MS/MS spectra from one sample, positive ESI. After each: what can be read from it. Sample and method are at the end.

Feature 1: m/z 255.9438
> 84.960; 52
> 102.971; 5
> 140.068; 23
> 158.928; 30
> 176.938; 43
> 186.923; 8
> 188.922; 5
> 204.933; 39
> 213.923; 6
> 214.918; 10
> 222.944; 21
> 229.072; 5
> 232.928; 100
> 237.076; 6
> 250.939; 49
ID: Likely inorganic or metal-containing ion. (p = 0.80). Observed at 158 s.

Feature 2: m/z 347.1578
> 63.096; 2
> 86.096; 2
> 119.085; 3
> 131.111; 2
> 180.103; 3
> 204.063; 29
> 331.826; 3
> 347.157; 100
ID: Tentative composition C16H24N2NaO5+. This ion alone may not settle the call. (p = 0.67). Observed at 170 s.
Peaks:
  347.157 C16H24N2NaO5+ precursor
  204.063 C9H11NNaO3+ loss of C7H13NO2
  180.103 C10H14NO2+ loss of C6H10NNaO3
  119.085 C9H11+
  86.096 C5H12N+

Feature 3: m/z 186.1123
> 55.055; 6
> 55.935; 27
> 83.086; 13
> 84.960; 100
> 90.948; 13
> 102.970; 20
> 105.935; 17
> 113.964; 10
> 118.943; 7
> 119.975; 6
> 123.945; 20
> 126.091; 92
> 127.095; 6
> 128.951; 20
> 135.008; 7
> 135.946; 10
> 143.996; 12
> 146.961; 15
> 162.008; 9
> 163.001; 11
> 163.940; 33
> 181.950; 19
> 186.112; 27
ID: Ion C9H16NO3+, likely [M+H]+ of C9H15NO3; structure open. Some main peaks are unassigned, so the spectrum may be mixed. Observed at 157 s.

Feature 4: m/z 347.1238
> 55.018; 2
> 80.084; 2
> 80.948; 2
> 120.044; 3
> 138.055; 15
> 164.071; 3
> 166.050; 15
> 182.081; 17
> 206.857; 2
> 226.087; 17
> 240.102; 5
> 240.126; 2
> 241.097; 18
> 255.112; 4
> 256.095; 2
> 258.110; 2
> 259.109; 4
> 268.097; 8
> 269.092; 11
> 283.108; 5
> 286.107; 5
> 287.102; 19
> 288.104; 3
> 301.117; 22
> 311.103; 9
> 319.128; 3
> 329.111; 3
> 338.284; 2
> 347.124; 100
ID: Tentative composition C17H19N2O6+. (p = 0.57). Observed at 163 s.
Peaks:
  347.124 C17H19N2O6+ precursor
  319.128 C16H19N2O5+ loss of CO
  311.103 C17H15N2O4+ loss of 2 H2O
  287.102 C15H15N2O4+ loss of C2H4O2
  286.107 C16H16NO4+ loss of CH3NO2
  283.108 C16H15N2O3+ loss of CH2O2 + H2O
  269.092 C15H13N2O3+ loss of C2H6O3
  268.097 C16H14NO3+ loss of CH5NO3
  256.095 C12H16O6+•
  255.112 C15H15N2O2+ loss of C2H4O4
  241.097 C14H13N2O2+ loss of C3H6O4
  240.102 C15H14NO2+ loss of C2H5NO4
  226.087 C14H12NO2+ loss of C3H7NO4
  182.081 C9H12NO3+ loss of C8H7NO3
  166.050 C8H8NO3+ loss of C9H11NO3
  164.071 C9H10NO2+ loss of C8H9NO4
  138.055 C7H8NO2+
  120.044 C7H6NO+
  55.018 C3H3O+
Candidates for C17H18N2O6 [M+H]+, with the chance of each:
  O=Cc1cc(CCC(=O)O)c(Cc2[nH]c(C=O)cc2CCC(=O)O)[nH]1, p=0.14
  something else, p=0.86

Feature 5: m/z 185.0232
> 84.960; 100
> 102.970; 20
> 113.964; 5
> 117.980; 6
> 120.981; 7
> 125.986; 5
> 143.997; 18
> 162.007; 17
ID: Probably not a sample metabolite as such: calcium adduct ion, CaC5H9N2O3+. (p = 0.93). Observed at 157 s.

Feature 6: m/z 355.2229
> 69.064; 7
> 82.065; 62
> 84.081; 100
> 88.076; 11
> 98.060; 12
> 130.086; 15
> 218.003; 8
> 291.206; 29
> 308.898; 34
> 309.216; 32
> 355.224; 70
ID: By mass alone: 130.086 C6H12NO2+, 98.060 C5H8NO+, 88.076 C4H10NO+, 84.081 C5H10N+, 82.065 C5H8N+. Observed at 157 s.

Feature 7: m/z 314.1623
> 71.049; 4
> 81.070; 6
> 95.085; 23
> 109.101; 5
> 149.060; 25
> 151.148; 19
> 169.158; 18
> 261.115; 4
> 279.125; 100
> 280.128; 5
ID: Mass differences fit H2O + NH3 to 279.125. By mass alone: 169.158 C11H21O+, 151.148 C11H19+, 95.085 C7H11+, 81.070 C6H9+. Formula candidates: C14H25N3O3P+, score 0.15. Observed at 170 s.

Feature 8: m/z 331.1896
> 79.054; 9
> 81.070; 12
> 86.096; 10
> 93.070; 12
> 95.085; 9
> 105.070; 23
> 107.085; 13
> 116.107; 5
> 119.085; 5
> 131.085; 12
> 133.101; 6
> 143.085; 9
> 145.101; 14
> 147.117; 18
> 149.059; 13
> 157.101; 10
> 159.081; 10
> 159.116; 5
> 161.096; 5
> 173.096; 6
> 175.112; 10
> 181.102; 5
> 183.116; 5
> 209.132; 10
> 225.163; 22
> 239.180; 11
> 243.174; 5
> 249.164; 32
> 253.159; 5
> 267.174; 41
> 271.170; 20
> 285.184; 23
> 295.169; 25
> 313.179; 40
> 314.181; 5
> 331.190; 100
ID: Mass differences fit H2O to 313.179, 2 H2O to 295.169, CH2O2 to 285.184, CH2O2 + H2O to 267.174. By mass alone: 159.116 C12H15+, 157.101 C12H13+, 147.117 C11H15+, 145.101 C11H13+, 143.085 C11H11+, 133.101 C10H13+, 131.085 C10H11+, 119.085 C9H11+, 116.107 C6H14NO+, 107.085 C8H11+, 105.070 C8H9+, 95.085 C7H11+, 93.070 C7H9+, 86.096 C5H12N+, 81.070 C6H9+, 79.054 C6H7+. Observed at 171 s.

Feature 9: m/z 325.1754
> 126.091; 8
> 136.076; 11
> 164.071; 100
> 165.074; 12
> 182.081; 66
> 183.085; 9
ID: Tentative composition C16H25N2O5+. The call may need more than this one scan. (p = 0.72). Observed at 170 s.
Peaks:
  182.081 C9H12NO3+ loss of C7H13NO2
  164.071 C9H10NO2+ loss of C7H15NO3
  136.076 C8H10NO+ loss of C8H15NO4
  126.091 C7H12NO+ loss of C9H13NO4

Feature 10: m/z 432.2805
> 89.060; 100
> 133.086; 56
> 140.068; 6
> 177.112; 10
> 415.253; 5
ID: [M+NH4]+ of C18H38O10, probably Nonaethylene glycol, OCCOCCOCCOCCOCCOCCOCCOCCOCCO. Likely class: Organooxygen compounds. (p = 0.87). Observed at 157 s.
Peaks:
  415.253 C18H39O10+ loss of NH3
  177.112 C8H17O4+ from *CCOCCOCCOCCO
  133.086 C6H13O3+ from *CCOCCOCCO
  89.060 C4H9O2+ from *CCOCCO
Candidates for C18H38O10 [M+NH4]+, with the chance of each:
  Nonaethylene glycol, OCCOCCOCCOCCOCCOCCOCCOCCOCCO, p=0.87
  something else, p=0.13

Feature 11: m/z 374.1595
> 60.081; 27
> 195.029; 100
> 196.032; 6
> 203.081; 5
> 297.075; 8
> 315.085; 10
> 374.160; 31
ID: Tentative composition C20H24NO6+. (p = 0.62). Observed at 170 s.
Peaks:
  374.160 C20H24NO6+ precursor
  315.085 C17H15O6+ loss of C3H9N
  297.075 C17H13O5+ loss of C3H11NO
  195.029 C9H7O5+ loss of C11H17NO
  60.081 C3H10N+

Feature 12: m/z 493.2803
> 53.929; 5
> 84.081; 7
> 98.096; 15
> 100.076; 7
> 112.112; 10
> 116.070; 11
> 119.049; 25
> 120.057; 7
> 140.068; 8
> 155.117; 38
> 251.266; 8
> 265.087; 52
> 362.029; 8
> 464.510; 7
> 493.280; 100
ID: Tentatively O=C1C2c3cc(ccc3OC2c2ccc(O)cc2)C2CC(O)=NCCCN1CCCCNCCCN2 or a related isomer (C28H36N4O4, [M+H]+). Likely class: 2-arylbenzofuran flavonoids. (p = 0.51). Observed at 163 s.
Peaks:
  493.280 C28H37N4O4+ precursor
  265.087 C17H13O3+
  155.117 C8H15N2O+
  120.057 C8H8O+•
  119.049 C8H7O+
  116.070 C5H10NO2+
  112.112 C7H14N+
  100.076 C5H10NO+
  98.096 C6H12N+
  84.081 C5H10N+
Candidates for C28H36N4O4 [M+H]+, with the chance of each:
  O=C1C2c3cc(ccc3OC2c2ccc(O)cc2)C2CC(O)=NCCCN1CCCCNCCCN2, p=0.37
  O=C1CC2NCCCCNCCCN(CCCN1)C(=O)C1c3cc2ccc3OC1c1ccc(O)cc1, p=0.08
  O=C1CC2NCCCNCCCCN(CCCN1)C(=O)C=Cc1ccc(O)c(c1)Oc1ccc2cc1, p=0.08
  O=C1CC2NCCCNCCCCN(CCCN1)C(=O)C1c3c(cccc32)OC1c1ccc(O)cc1, p=0.06
  something else, p=0.41

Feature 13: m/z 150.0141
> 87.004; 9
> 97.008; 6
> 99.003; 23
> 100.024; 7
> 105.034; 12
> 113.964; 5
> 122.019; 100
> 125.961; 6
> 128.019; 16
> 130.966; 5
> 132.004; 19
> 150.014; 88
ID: Mass differences fit H2O to 132.004, CO to 122.019. Observed at 165 s.

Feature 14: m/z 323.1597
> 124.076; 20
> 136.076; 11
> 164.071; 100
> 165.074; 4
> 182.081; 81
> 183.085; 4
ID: Tentative composition C16H23N2O5+. (p = 0.51). Observed at 172 s.
Peaks:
  182.081 C9H12NO3+ loss of C7H11NO2
  164.071 C9H10NO2+ loss of C7H13NO3
  136.076 C8H10NO+ loss of C8H13NO4
  124.076 C7H10NO+ loss of C9H13NO4

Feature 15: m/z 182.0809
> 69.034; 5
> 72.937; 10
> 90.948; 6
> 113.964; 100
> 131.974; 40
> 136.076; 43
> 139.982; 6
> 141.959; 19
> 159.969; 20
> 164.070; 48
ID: Tentative composition C9H12NO3+. Some main peaks are unassigned, so the spectrum may be mixed. Observed at 172 s.

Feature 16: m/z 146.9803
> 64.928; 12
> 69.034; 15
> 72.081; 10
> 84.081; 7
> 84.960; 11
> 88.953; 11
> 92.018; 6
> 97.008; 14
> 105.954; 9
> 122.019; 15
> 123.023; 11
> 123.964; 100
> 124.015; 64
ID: Not annotated. Observed at 165 s.

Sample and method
Organism: Mus musculus
Acquired on: Q Exactive
Preparation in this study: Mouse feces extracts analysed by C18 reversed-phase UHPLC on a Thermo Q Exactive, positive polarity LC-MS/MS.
Medium: low-fat diet
Genotype: Fpr1 knockout
Material: feces
Data set: SEED - Fpr1
